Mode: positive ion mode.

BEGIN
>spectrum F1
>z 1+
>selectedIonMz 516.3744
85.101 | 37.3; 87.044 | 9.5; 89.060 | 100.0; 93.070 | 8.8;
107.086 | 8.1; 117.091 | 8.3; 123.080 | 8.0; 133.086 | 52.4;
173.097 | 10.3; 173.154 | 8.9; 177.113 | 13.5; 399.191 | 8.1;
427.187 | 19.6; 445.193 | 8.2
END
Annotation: Best ion formula, uncertain: C24H54NO10+. Estimated probability 0.79. RT = 8.4 min.
Possible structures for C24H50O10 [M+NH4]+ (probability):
- CCCCCCOCCOCCOCCOCCOCCOCCOCCOCCOCCO, p=23%
- CCC(C)CCOCCOCCOCCOCCOCCOCCOCCOCCOCCO (in silico), p=3%
- something else, p=74%
Annotated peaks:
- 85.101: C6H13+
- 87.044: C4H7O2+
- 89.060: C4H9O2+
- 93.070: C7H9+
- 107.086: C8H11+
- 117.091: C6H13O2+
- 123.080: C8H11O+
- 133.086: C6H13O3+
- 173.097: C12H13O+
- 173.154: C10H21O2+
- 177.113: C8H17O4+

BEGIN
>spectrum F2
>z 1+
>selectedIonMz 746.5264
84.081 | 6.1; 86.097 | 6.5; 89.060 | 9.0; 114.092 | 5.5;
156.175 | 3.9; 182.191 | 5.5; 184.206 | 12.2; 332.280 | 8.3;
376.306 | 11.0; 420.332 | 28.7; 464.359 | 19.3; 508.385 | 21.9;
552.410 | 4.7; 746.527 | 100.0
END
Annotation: Fragments with one fitting formula: 156.175 C10H22N+, 114.092 C6H12NO+, 89.060 C4H9O2+, 86.097 C5H12N+, 84.081 C5H10N+. Candidate ion formulas, none certain: C36H76NO14+, score 0.32; C40H78NO7P2+, score 0.22. RT = 6.9 min

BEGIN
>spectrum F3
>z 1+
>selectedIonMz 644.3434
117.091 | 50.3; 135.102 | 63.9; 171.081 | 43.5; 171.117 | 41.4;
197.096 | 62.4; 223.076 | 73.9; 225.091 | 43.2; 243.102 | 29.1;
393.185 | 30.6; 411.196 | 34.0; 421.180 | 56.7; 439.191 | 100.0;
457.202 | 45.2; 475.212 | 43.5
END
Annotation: Fragments with one fitting formula: 171.117 C13H15+, 135.102 C6H15O3+, 117.091 C6H13O2+. RT = 9.4 min

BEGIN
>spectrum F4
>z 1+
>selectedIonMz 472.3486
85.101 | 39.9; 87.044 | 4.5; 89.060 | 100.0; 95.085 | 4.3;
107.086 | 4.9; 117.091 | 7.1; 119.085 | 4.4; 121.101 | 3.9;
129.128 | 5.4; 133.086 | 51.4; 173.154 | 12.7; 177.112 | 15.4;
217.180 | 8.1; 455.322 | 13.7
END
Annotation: Tentatively CCCCCCOCCOCCOCCOCCOCCOCCOCCOCCO (C22H46O9, [M+NH4]+). Likely class: Organooxygen compounds. Estimated probability 0.56. RT = 8.4 min.
Possible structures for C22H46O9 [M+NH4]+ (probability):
- CCCCCCOCCOCCOCCOCCOCCOCCOCCOCCO, p=56%
- CCC(C)CCOCCOCCOCCOCCOCCOCCOCCOCCO, p=8%
- something else, p=36%
Annotated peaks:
- 85.101: C6H13+
- 87.044: C4H7O2+
- 89.060: C4H9O2+
- 95.085: C7H11+
- 107.086: C8H11+
- 117.091: C6H13O2+
- 119.085: C9H11+
- 129.128: C8H17O+
- 133.086: C6H13O3+
- 173.154: C10H21O2+
- 177.112: C8H17O4+
- 217.180: C12H25O3+
- 455.322: C22H47O9+

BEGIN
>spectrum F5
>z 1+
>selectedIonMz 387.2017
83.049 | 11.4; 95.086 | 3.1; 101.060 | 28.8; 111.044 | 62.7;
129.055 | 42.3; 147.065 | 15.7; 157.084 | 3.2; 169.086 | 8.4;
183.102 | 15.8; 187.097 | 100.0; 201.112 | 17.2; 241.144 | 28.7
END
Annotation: C19H31O8+; most likely C19H30O8 as [M+H]+. No structure assigned. Estimated probability 0.88. RT = 9.6 min.
Annotated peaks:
- 83.049: C5H7O+
- 101.060: C5H9O2+
- 111.044: C6H7O2+
- 129.055: C6H9O3+
- 147.065: C6H11O4+
- 169.086: C9H13O3+
- 183.102: C10H15O3+
- 187.097: C9H15O4+
- 201.112: C10H17O4+
- 241.144: C13H21O4+

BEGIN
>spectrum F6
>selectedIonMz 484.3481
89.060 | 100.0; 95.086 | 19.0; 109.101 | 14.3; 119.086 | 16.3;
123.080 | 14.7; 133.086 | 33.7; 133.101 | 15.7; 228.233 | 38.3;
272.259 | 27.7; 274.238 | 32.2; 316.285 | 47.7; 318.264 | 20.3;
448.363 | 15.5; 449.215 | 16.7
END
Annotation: Best ion formula, uncertain: C23H50NO9+. Estimated probability 0.53. RT = 8.0 min.
Annotated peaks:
- 89.060: C4H9O2+
- 95.086: C7H11+
- 109.101: C8H13+
- 119.086: C9H11+
- 123.080: C8H11O+
- 133.086: C6H13O3+
- 133.101: C10H13+
- 228.233: C14H30NO+
- 272.259: C16H34NO2+
- 274.238: C15H32NO3+
- 316.285: C18H38NO3+
- 318.264: C17H36NO4+

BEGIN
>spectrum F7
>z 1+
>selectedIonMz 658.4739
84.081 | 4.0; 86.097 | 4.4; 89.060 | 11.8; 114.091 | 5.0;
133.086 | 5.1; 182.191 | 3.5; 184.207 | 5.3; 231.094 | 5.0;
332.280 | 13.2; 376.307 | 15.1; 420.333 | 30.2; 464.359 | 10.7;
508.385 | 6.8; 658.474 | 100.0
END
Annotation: Best ion formula, uncertain: C32H68NO12+. Estimated probability 0.68. RT = 6.8 min.
Possible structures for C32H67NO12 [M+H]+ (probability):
- CCCCCCCCN(CCOCCOCCOCCOCCOCCO)CCOCCOCCOCCOCCOCCO (in silico), p=16%
- something else, p=84%
Annotated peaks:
- 84.081: C5H10N+
- 86.097: C5H12N+
- 89.060: C4H9O2+
- 114.091: C6H12NO+
- 133.086: C6H13O3+
- 182.191: C12H24N+
- 184.207: C12H26N+
- 332.280: C18H38NO4+
- 376.307: C20H42NO5+
- 420.333: C22H46NO6+
- 464.359: C24H50NO7+
- 508.385: C26H54NO8+
- 658.474: C32H68NO12+ (precursor)

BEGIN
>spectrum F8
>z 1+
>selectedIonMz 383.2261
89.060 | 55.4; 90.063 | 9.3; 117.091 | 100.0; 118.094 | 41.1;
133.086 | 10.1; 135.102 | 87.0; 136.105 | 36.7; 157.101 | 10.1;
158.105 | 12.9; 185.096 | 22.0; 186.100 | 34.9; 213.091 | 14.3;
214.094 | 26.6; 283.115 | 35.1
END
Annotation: Best ion formula, uncertain: C20H32NO6+. The selected precursor is its M+1 isotope peak. Estimated probability 0.58. RT = 9.3 min

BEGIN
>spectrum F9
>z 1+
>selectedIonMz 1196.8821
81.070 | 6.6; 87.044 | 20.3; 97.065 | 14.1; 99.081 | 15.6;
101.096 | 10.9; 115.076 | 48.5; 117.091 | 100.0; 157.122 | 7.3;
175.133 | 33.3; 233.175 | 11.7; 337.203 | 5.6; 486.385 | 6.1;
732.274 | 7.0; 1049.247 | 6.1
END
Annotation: Tentatively CC(O)COC(C)COC(C)COC(C)COC(C)COC(C)COC(C)COC(C)COC(C)COC(C)COC(C)COC(C)COC(C)COC(C)COC(C)COC(C)COC(C)COC(C)COC(C)COC(C)CO (C60H122O21, [M+NH4]+). Estimated probability 0.64. RT = 11.6 min.
Possible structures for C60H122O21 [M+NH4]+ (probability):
- CC(O)COC(C)COC(C)COC(C)COC(C)COC(C)COC(C)COC(C)COC(C)COC(C)COC(C)COC(C)COC(C)COC(C)COC(C)COC(C)COC(C)COC(C)COC(C)COC(C)CO, p=64%
- something else, p=36%
Annotated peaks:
- 81.070: C6H9+
- 87.044: C4H7O2+
- 97.065: C6H9O+
- 99.081: C6H11O+
- 101.096: C6H13O+
- 115.076: C6H11O2+
- 117.091: C6H13O2+
- 157.122: C9H17O2+
- 175.133: C9H19O3+
- 233.175: C12H25O4+

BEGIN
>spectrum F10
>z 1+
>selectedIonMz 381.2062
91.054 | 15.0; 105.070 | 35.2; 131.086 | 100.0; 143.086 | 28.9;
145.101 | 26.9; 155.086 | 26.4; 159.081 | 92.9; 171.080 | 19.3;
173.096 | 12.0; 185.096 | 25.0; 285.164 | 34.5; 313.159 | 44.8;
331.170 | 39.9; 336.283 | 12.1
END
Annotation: C24H29O4+; most likely C24H28O4 as [M+H]+. No structure assigned. Estimated probability 0.86. RT = 10.5 min.
Annotated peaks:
- 91.054: C7H7+
- 105.070: C8H9+
- 131.086: C10H11+
- 143.086: C11H11+
- 145.101: C11H13+
- 155.086: C12H11+
- 159.081: C11H11O+
- 171.080: C12H11O+
- 173.096: C12H13O+
- 185.096: C13H13O+
- 285.164: C22H21+
- 313.159: C23H21O+
- 331.170: C23H23O2+

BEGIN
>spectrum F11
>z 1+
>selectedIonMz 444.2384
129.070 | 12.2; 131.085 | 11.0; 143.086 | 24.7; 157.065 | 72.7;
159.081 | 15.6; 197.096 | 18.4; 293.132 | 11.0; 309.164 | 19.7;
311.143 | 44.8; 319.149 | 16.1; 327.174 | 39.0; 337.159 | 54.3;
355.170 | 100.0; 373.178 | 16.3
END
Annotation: C25H34NO6+; most likely C25H30O6 as [M+NH4]+. No structure assigned. Estimated probability 0.72. RT = 8.3 min.
Annotated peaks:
- 129.070: C10H9+
- 131.085: C10H11+
- 143.086: C11H11+
- 157.065: C11H9O+
- 159.081: C11H11O+
- 197.096: C14H13O+
- 309.164: C24H21+
- 311.143: C23H19O+
- 327.174: C24H23O+
- 355.170: C25H23O2+

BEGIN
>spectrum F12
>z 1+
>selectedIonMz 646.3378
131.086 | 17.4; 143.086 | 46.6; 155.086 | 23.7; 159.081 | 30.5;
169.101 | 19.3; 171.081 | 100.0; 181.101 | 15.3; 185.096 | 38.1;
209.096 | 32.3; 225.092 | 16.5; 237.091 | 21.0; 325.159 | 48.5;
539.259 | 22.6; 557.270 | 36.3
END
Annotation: C38H48NO8+; most likely C38H44O8 as [M+NH4]+. No structure assigned. Estimated probability 0.84. RT = 9.5 min.
Annotated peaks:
- 131.086: C10H11+
- 143.086: C11H11+
- 155.086: C12H11+
- 159.081: C11H11O+
- 169.101: C13H13+
- 171.081: C12H11O+
- 181.101: C14H13+
- 185.096: C13H13O+
- 209.096: C15H13O+
- 225.092: C15H13O2+
- 237.091: C16H13O2+
- 325.159: C24H21O+
- 557.270: C38H37O4+

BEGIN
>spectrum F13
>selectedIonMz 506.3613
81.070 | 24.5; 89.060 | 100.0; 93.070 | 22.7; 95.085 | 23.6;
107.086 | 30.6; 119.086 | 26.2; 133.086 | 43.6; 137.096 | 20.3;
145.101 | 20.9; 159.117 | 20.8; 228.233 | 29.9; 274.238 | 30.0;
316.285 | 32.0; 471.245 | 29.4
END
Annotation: Candidate ion formulas, none certain: C26H53NO6P+, score 0.65. The first would be C26H52NO6P as [M+H]+. Under C26H53NO6P+: assigned ions: 316.285 C18H38NO3+, 274.238 C15H32NO3+, 228.233 C14H30NO+, 159.117 C12H15+, 145.101 C11H13+, 137.096 C9H13O+, 119.086 C9H11+, 107.086 C8H11+, 95.085 C7H11+, 93.070 C7H9+, 81.070 C6H9+. RT = 8.1 min

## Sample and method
Source given for the study: environmental samples
MS platform: Q Exactive
Study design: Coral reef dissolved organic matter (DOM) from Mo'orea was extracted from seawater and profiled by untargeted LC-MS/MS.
Material: seawater DOM (PPL extract)
Setting: coral reef, Mo'orea
Method: Q Exactive LC-MS/MS, PPL extract
Title: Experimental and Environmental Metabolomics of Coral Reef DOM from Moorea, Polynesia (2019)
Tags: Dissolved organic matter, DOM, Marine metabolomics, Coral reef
